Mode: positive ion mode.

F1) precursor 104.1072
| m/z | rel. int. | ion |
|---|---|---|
| 104.107 | 999 | C5H14NO+ (precursor) |
| 98.437 | 79 |  |
| 96.255 | 63 |  |
| 92.801 | 72 |  |
| 82.600 | 79 |  |
| 60.081 | 410 | C3H10N+ (C2H4O lost) |
| 58.065 | 584 | C3H8N+ (C2H6O lost) |
| 52.363 | 81 |  |
Interpretation: Ion formula C5H14NO+; adduct and structure open. Likely class: Organonitrogen compounds. Estimated probability 1.00. The spectrum may be mixed. Eluted at 721 s. Energy setting: 35.

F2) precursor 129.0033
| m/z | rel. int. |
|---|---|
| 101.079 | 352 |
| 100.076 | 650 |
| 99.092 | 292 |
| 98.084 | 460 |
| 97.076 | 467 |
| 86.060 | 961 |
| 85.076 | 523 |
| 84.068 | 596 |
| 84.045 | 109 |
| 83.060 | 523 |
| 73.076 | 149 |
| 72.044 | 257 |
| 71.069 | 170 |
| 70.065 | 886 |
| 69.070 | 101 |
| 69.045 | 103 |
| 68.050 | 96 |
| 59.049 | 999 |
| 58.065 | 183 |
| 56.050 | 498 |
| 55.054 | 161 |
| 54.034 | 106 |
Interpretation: No confident match or formula. The spectrum may be mixed. Eluted at 723 s. Energy setting: 35.

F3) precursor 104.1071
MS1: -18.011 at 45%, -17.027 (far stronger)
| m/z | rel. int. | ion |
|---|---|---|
| 104.107 | 999 | C5H14NO+ (precursor) |
| 68.977 | 56 |  |
| 63.089 | 78 |  |
| 60.081 | 315 | C3H10N+ protonated trimethylamine |
| 58.065 | 373 | C3H8N+ dimethyliminium |
Interpretation: [M]+ of C5H14NO, probably Choline, C[N+](C)(C)CCO. Likely class: Organonitrogen compounds. Estimated probability 0.85. Eluted at 718 s. Energy setting: 35.
Structure candidates for C5H14NO [M]+, most likely first: Choline, C[N+](C)(C)CCO 0.85 | none of these 0.15

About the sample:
Acquired on: Thermo Orbitrap ID-X tribrid
Run type: pooled QC
Run details: chromatography: Reversed phase; Thermo Accucore C18 (100 2.1mm, 2.6um); material: Blood (plasma)
Study: Metabolomics of COVID patients
